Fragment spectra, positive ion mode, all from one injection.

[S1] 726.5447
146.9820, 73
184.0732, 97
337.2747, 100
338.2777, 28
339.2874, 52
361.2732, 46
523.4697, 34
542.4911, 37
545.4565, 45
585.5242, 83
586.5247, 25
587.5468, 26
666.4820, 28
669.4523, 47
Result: The ion is C41H77NO7P+. This scan alone may not settle the call. Retention time: 630 s.

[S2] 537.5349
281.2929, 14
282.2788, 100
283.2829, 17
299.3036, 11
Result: The ion is C34H69N2O2+. This scan alone may not settle the call. Retention time: 610 s.

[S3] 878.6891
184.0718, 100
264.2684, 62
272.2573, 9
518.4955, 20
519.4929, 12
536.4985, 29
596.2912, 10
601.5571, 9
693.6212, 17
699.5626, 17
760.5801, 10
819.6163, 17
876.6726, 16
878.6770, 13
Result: A weak lead: PC O-44:6, C52H94NO7P, [M+H]+. The selected precursor is its M+2 isotope peak. Estimated probability 0.63. Retention time: 612 s.

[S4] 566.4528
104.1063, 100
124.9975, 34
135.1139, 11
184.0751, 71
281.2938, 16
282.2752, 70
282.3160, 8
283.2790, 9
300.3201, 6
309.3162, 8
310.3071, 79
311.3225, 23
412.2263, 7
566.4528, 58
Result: Probably LPC O-22:0, C30H64NO6P, as [M+H]+. Retention time: 569 s.

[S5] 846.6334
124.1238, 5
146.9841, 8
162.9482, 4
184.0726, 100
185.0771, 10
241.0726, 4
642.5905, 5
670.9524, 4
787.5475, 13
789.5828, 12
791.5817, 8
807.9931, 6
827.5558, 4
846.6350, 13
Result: A weak lead: PC O-42:7, C50H88NO7P, [M+H]+. This scan alone may not settle the call. Estimated probability 0.66. Retention time: 582 s.
Peak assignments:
  846.6350: C50H89NO7P+ precursor
  146.9841: C4H4O4P+

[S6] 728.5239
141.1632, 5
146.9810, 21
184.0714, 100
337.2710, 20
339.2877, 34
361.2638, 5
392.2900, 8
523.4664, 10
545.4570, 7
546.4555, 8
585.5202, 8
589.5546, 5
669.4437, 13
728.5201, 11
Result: Likely formula C40H74NO8P ([M+H]+, ion C40H75NO8P+). Estimated probability 0.87. Retention time: 631 s.
Peak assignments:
  728.5201: C40H75NO8P+ precursor
  669.4437: C37H66O8P+ loss of C3H9N
  585.5202: C39H69O3+ loss of CH6NO5P
  392.2900: C20H43NO4P+
  339.2877: C21H39O3+
  337.2710: C21H37O3+
  141.1632: C10H21+

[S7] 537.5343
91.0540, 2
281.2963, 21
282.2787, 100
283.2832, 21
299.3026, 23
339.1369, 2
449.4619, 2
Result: The ion is C34H69N2O2+. This scan alone may not settle the call. Retention time: 606 s.

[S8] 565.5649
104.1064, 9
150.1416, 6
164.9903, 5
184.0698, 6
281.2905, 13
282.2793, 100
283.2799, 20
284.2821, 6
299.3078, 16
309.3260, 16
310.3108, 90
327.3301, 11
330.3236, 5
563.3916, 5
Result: The ion is C36H73N2O2+. This scan alone may not settle the call. Retention time: 597 s.

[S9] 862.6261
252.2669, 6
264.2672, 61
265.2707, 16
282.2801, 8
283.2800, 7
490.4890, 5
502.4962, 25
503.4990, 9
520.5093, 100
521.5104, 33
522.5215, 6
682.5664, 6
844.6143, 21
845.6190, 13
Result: The ion is C46H88NO13+. This scan alone may not settle the call. Retention time: 628 s.

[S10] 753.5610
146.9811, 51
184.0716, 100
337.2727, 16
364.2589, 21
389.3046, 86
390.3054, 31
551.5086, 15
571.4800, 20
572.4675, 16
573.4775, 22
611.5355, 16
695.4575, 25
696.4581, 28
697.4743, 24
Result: Ion formula probably C43H79NO7P+. Retention time: 638 s.

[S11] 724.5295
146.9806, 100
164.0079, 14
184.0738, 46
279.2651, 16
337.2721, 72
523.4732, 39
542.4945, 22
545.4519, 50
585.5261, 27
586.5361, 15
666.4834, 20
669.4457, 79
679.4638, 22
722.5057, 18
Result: Ion formula probably C41H75NO7P+. Estimated probability 0.69. Retention time: 639 s.
Peak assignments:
  679.4638: C39H68O7P+ loss of C2H7N
  666.4834: C38H69NO6P+ loss of C3H6O
  545.4519: C35H61O4+ loss of C6H14NO3P
  523.4732: C36H61NO+•
  337.2721: C21H37O3+

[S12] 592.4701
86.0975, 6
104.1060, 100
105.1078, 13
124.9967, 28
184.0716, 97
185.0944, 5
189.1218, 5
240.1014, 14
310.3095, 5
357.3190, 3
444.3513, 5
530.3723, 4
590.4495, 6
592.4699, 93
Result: By mass alone: 104.1060 C5H14NO+. Often a marker: 104.1060 (choline); isomers are possible. Formula: undetermined. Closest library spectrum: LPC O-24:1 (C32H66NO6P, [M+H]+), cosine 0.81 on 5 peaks; too weak to name it. Retention time: 569 s.

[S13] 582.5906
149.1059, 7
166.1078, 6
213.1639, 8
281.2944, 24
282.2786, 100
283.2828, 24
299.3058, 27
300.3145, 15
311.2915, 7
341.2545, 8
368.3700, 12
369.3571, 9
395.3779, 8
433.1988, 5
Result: Ion formula probably C36H76N3O2+. This scan alone may not settle the call. Retention time: 610 s.

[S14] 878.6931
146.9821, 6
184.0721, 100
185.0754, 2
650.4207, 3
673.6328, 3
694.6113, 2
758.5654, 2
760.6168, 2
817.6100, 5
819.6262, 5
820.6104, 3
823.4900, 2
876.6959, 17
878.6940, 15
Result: Likely formula C52H96NO7P ([M+H]+, ion C52H97NO7P+). This scan alone may not settle the call. Estimated probability 0.79. Retention time: 574 s.

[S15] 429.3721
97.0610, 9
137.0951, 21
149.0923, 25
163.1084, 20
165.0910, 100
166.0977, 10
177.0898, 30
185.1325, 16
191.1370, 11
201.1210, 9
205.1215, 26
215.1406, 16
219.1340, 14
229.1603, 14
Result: The ion is C29H49O2+. Retention time: 649 s.

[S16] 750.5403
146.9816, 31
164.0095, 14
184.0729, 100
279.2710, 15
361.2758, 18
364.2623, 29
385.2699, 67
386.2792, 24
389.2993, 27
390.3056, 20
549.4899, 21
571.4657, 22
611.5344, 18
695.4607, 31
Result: Ion formula probably C43H77NO7P+. Retention time: 648 s.
Peak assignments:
  611.5344: C41H71O3+ loss of C2H6NO4P
  386.2792: C21H41NO3P+
  364.2623: C25H34NO+
  164.0095: C4H7NO4P+

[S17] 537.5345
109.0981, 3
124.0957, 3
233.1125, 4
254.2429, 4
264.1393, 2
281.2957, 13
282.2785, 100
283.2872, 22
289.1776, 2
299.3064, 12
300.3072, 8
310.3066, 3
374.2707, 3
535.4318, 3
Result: Tentatively N-[2-(hexadecanoylamino)ethyl]hexadecanamide, CCCCCCCCCCCCCCCC(=O)NCCNC(=O)CCCCCCCCCCCCCCC or a related isomer (C34H68N2O2, [M+H]+). This scan alone may not settle the call. Estimated probability 0.70. Retention time: 604 s.
Chance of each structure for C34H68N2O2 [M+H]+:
  N-[2-(hexadecanoylamino)ethyl]hexadecanamide, CCCCCCCCCCCCCCCC(=O)NCCNC(=O)CCCCCCCCCCCCCCC, p=0.70
  something else, p=0.30
Peak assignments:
  282.2785: C18H36NO+

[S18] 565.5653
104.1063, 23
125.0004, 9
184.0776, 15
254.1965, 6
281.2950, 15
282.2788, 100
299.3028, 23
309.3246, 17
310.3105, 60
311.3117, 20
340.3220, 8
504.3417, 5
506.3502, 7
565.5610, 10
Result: The ion is C36H73N2O2+. This scan alone may not settle the call. Retention time: 577 s.

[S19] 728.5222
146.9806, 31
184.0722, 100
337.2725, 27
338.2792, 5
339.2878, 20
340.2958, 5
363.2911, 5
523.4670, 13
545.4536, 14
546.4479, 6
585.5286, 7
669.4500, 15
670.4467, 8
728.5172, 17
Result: Likely formula C40H74NO8P ([M+H]+, ion C40H75NO8P+). Estimated probability 0.89. Retention time: 632 s.
Peak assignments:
  728.5172: C40H75NO8P+ precursor
  546.4479: C34H60NO4+ loss of C6H15O4P
  545.4536: C35H61O4+ loss of C5H14NO4P
  523.4670: C33H63O4+
  339.2878: C21H39O3+
  338.2792: C17H41NO3P+
  337.2725: C21H37O3+

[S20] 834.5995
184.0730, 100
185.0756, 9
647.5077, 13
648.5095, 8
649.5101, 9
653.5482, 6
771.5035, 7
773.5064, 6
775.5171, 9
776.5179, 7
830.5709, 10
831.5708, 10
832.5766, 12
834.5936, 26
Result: Probably PC 40:6, C48H84NO8P, as [M+H]+. Estimated probability 0.84. Retention time: 645 s.
Peak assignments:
  834.5936: C48H85NO8P+ precursor
  776.5179: C44H75NO8P+ loss of C4H10
  653.5482: C43H73O4+ loss of C5H12NO4P
  649.5101: C36H74O7P+ loss of C12H11NO
  648.5095: C39H71NO4P+ loss of C9H14O4

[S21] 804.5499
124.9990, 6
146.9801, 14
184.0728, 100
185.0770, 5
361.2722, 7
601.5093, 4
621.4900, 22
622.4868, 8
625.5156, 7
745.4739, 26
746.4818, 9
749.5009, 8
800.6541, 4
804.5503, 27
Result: Likely formula C46H78NO8P ([M+H]+, ion C46H79NO8P+). Class: Glycerophospholipids. Estimated probability 0.87. Retention time: 620 s.
Peak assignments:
  804.5503: C46H79NO8P+ precursor
  745.4739: C43H70O8P+ loss of C3H9N
  625.5156: C41H69O4+ loss of C5H10NO4P
  361.2722: C23H37O3+
  124.9990: C2H6O4P+

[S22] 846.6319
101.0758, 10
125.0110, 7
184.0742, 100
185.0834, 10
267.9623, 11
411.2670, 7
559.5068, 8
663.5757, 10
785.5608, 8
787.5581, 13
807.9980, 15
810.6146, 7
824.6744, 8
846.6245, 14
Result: Ion formula probably C50H89NO7P+. This scan alone may not settle the call. Estimated probability 0.72. Retention time: 616 s.
Peak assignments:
  846.6245: C50H89NO7P+ precursor
  787.5581: C47H80O7P+ loss of C3H9N
  559.5068: C37H67O3+
  411.2670: C30H35O+

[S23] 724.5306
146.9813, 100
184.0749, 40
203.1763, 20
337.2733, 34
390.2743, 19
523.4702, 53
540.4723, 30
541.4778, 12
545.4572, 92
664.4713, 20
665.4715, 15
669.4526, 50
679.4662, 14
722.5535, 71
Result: Formula: undetermined. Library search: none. Retention time: 655 s.

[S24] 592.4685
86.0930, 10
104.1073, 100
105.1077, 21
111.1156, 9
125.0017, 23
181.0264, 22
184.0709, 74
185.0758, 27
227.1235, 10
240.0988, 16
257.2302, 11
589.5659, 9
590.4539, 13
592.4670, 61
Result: The ion is C32H67NO6P+. This scan alone may not settle the call. Retention time: 568 s.

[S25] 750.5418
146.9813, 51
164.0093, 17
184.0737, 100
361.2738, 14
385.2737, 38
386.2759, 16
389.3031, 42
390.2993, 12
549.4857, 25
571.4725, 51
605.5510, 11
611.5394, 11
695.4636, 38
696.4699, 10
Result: Ion formula probably C43H77NO7P+. Estimated probability 0.79. Retention time: 655 s.
Peak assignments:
  605.5510: C42H71NO+•
  571.4725: C40H61NO+•
  549.4857: C35H65O4+
  390.2993: C24H40NO3+
  389.3031: C25H41O3+
  385.2737: C28H35N+•
  361.2738: C26H35N+•
  164.0093: C4H7NO4P+

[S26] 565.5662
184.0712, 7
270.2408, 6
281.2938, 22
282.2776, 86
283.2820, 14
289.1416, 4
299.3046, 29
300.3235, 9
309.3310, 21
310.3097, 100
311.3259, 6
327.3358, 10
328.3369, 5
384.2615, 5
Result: Tentatively N-[2-(hexadecanoylamino)ethyl]octadecanamide, CCCCCCCCCCCCCCCCCC(=O)NCCNC(=O)CCCCCCCCCCCCCCC or a related isomer (C36H72N2O2, [M+H]+). Estimated probability 0.52. Retention time: 596 s.
Chance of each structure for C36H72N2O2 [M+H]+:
  N-[2-(hexadecanoylamino)ethyl]octadecanamide, CCCCCCCCCCCCCCCCCC(=O)NCCNC(=O)CCCCCCCCCCCCCCC, p=0.41
  something else, p=0.59
Peak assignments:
  327.3358: C20H43N2O+
  310.3097: C20H40NO+
  300.3235: C19H42NO+
  299.3046: C18H39N2O+
  282.2776: C18H36NO+
  281.2938: C18H37N2+
  270.2408: C16H32NO2+

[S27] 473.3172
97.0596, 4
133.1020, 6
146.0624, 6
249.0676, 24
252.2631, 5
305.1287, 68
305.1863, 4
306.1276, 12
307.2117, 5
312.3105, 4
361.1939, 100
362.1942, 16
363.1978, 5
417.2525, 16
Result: The ion is C29H46O3P+. This scan alone may not settle the call. Retention time: 587 s.

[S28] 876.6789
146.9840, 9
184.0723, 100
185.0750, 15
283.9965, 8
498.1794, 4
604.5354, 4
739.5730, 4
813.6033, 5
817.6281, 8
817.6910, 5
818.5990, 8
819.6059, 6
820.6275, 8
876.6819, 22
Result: Likely formula C52H94NO7P ([M+H]+, ion C52H95NO7P+). This scan alone may not settle the call. Estimated probability 0.80. Retention time: 589 s.
Peak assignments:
  876.6819: C52H95NO7P+ precursor
  818.5990: C48H85NO7P+ loss of C4H10
  146.9840: C4H4O4P+

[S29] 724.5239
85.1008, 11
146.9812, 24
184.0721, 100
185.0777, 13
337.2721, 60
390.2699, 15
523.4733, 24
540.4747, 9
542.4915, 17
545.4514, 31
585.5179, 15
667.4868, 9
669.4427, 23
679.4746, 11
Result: Ion formula probably C41H75NO7P+. This scan alone may not settle the call. Estimated probability 0.70. Retention time: 634 s.
Peak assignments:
  585.5179: C39H69O3+ loss of C2H6NO4P
  545.4514: C35H61O4+ loss of C6H14NO3P
  542.4915: C36H64NO2+ loss of C5H11O5P
  540.4747: C36H62NO2+ loss of C5H13O5P
  523.4733: C36H61NO+•
  337.2721: C21H37O3+
  85.1008: C6H13+

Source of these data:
Organism or sample type: Homo sapiens
Instrument: maXis
Study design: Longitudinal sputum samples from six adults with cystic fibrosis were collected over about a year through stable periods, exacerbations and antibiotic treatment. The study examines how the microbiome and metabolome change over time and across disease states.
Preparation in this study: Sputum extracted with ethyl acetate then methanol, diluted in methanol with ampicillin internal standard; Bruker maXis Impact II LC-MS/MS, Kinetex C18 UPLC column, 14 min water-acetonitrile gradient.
Material: sputum
Method: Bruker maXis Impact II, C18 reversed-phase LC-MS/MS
Extract: ethyl acetate and methanol
Clinical group: cystic fibrosis
Data set: Longitudinal CF Sputum Samples
